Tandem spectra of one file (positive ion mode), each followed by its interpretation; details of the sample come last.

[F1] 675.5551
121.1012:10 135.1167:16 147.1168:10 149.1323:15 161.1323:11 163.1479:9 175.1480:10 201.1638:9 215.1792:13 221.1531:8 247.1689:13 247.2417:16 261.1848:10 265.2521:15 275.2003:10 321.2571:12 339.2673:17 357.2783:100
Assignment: Small ions: 163.1479 C12H19+, 161.1323 C12H17+, 149.1323 C11H17+, 147.1168 C11H15+, 135.1167 C10H15+. Formula: undetermined. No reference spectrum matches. Elutes at 8.1 min.

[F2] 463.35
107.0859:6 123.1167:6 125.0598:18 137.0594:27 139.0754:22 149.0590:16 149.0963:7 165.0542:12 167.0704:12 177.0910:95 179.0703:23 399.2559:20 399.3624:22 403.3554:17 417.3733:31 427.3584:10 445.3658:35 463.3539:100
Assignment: Small ions: 167.0704 C9H11O3+, 149.0963 C10H13O+, 139.0754 C8H11O2+, 125.0598 C7H9O2+, 107.0859 C8H11+. Formula: undetermined. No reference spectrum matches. Elutes at 8.1 min.

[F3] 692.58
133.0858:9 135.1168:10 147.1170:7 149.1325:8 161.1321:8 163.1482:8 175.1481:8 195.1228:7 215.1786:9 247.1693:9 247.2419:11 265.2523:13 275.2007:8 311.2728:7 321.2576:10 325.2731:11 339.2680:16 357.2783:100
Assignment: Small ions: 163.1482 C12H19+, 161.1321 C12H17+, 149.1325 C11H17+, 135.1168 C10H15+, 133.0858 C6H13O3+. Formula: undetermined. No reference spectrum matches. Elutes at 8.1 min.

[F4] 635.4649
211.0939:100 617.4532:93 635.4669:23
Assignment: Formula: undetermined. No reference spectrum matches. Elutes at 8.1 min.

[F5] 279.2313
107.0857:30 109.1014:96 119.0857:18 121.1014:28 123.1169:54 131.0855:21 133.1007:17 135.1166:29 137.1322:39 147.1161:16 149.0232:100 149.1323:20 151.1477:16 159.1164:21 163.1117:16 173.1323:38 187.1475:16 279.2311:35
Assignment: Small ions: 137.1322 C10H17+, 135.1166 C10H15+, 123.1169 C9H15+, 109.1014 C8H13+, 107.0857 C8H11+. Formula: undetermined. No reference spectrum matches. Elutes at 8.2 min.

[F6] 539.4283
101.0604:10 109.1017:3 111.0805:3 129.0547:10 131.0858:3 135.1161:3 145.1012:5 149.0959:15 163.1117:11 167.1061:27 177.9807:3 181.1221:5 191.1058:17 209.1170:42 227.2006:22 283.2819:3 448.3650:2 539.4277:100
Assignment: Small ions: 163.1117 C11H15O+, 149.0959 C10H13O+, 145.1012 C11H13+, 129.0547 C6H9O3+, 109.1017 C8H13+. Formula: undetermined. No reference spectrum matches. Elutes at 8.2 min.

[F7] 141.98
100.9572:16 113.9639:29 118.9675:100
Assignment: Likely inorganic or metal-containing ion. Estimated probability 0.80. Elutes at 8.2 min.

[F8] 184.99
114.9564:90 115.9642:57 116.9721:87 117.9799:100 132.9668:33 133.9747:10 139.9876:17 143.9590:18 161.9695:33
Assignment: Likely inorganic or metal-containing ion. Estimated probability 0.80. Elutes at 8.2 min.

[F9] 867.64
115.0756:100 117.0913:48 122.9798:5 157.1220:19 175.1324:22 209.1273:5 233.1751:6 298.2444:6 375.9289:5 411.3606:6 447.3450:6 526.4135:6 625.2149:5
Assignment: Small ions: 157.1220 C9H17O2+, 117.0913 C6H13O2+, 115.0756 C6H11O2+. Formula: undetermined. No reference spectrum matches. Elutes at 8.2 min.

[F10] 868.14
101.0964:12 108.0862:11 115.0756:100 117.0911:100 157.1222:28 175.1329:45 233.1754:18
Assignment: Small ions: 157.1222 C9H17O2+, 117.0911 C6H13O2+, 115.0756 C6H11O2+, 101.0964 C6H13O+. Formula: undetermined. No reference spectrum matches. Elutes at 8.2 min.

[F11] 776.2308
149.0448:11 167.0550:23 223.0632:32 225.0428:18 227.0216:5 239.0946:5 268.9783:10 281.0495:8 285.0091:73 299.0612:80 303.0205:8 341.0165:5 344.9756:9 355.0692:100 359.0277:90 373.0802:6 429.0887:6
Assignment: Likely siloxane background ion. Estimated probability 0.95. Elutes at 8.2 min.

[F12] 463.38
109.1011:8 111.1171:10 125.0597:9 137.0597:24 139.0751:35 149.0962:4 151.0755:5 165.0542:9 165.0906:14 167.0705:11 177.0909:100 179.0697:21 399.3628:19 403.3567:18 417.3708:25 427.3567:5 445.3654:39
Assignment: Small ions: 167.0705 C9H11O3+, 137.0597 C8H9O2+, 125.0597 C7H9O2+, 111.1171 C8H15+, 109.1011 C8H13+. Formula: undetermined. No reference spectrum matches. Elutes at 8.2 min.

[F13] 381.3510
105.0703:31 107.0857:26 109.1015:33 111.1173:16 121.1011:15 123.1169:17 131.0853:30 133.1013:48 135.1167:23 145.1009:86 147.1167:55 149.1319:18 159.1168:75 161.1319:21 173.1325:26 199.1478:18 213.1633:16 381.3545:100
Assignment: Small ions: 159.1168 C12H15+, 147.1167 C11H15+, 145.1009 C11H13+, 133.1013 C10H13+, 109.1015 C8H13+. Formula: undetermined. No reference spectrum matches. Elutes at 8.2 min.

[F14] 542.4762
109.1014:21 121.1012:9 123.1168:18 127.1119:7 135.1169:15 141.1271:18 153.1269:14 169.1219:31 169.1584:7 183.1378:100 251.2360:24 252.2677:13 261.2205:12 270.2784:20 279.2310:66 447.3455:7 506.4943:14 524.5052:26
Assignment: Small ions: 169.1219 C10H17O2+, 141.1271 C9H17O+, 135.1169 C10H15+, 123.1168 C9H15+, 109.1014 C8H13+. Formula: undetermined. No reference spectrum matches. Elutes at 8.3 min.

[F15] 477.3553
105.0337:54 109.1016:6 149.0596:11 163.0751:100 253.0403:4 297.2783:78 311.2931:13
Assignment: Small ions: 109.1016 C8H13+. Formula: undetermined. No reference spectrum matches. Elutes at 8.3 min.

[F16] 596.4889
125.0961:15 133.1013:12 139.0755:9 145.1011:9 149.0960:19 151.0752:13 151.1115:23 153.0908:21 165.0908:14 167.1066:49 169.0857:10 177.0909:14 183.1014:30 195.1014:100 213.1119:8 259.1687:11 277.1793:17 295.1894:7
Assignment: Small ions: 151.1115 C10H15O+, 149.0960 C10H13O+, 145.1011 C11H13+, 133.1013 C10H13+, 125.0961 C8H13O+. Formula: undetermined. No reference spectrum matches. Elutes at 8.3 min.

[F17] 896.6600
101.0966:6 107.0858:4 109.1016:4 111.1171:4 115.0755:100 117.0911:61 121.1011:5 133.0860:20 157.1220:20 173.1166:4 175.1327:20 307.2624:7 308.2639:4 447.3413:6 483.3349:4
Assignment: Small ions: 157.1220 C9H17O2+, 133.0860 C6H13O3+, 117.0911 C6H13O2+, 115.0755 C6H11O2+, 101.0966 C6H13O+. Formula: undetermined. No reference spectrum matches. Elutes at 8.3 min.

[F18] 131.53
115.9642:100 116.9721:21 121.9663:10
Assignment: Likely inorganic or metal-containing ion. Estimated probability 0.80. Elutes at 8.3 min.

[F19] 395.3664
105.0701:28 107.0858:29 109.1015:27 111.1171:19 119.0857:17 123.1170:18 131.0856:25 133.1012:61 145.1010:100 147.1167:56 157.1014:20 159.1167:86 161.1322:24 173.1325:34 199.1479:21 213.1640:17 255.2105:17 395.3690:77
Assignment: Small ions: 173.1325 C13H17+, 159.1167 C12H15+, 147.1167 C11H15+, 145.1010 C11H13+, 133.1012 C10H13+. Formula: undetermined. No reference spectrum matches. Elutes at 8.3 min.

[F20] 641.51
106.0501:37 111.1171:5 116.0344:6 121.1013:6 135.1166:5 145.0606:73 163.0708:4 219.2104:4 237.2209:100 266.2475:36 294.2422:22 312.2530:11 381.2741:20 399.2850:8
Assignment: Small ions: 145.0606 C5H9N2O3+, 116.0344 C4H6NO3+, 106.0501 C3H8NO3+. Formula: undetermined. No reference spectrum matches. Elutes at 8.4 min.

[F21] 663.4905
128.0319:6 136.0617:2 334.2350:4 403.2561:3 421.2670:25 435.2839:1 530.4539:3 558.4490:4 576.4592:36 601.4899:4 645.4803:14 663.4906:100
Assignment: Small ions: 136.0617 C5H6N5+. Formula: undetermined. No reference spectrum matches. Elutes at 8.4 min.

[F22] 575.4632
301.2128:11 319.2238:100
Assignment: Formula: undetermined. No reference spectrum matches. Elutes at 8.4 min.

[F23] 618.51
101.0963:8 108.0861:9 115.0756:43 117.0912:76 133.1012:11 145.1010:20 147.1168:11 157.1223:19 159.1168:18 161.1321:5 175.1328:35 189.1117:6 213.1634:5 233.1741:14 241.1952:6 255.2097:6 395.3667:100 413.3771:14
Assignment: Small ions: 159.1168 C12H15+, 157.1223 C9H17O2+, 145.1010 C11H13+, 117.0912 C6H13O2+, 115.0756 C6H11O2+. Formula: undetermined. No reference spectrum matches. Elutes at 8.4 min.

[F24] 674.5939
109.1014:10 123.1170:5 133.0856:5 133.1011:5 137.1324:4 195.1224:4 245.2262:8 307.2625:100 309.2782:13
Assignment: Small ions: 133.0856 C6H13O3+, 109.1014 C8H13+. Formula: undetermined. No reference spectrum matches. Elutes at 8.4 min.

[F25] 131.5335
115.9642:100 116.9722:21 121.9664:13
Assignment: Likely inorganic or metal-containing ion. Estimated probability 0.80. Elutes at 8.4 min.

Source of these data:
Organisms in the study include: Homo sapiens, Felis catus
Mass spectrometer: qExactive
This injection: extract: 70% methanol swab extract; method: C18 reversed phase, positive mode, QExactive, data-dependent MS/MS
Dataset: Fermentation Festival Samples GNPS
Tags: Fermentation
